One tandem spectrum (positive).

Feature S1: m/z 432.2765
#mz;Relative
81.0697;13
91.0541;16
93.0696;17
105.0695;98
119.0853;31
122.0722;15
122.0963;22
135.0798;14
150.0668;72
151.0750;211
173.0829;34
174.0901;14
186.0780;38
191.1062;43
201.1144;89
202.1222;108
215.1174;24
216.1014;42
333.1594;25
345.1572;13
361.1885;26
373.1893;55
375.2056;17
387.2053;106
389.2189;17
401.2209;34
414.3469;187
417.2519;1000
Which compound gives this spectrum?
Ion formula probably C18H42NO10+. The call may need more than this one scan. Some main peaks are unassigned, so the spectrum may be mixed. RT 543 s.

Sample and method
Species: Mus musculus
Instrument: Q Exactive
Material: feces
Strain: C57BL/6J
Method: Q Exactive
Dataset: Hyperglycemic Gut Antibiotic Resilience
Tags: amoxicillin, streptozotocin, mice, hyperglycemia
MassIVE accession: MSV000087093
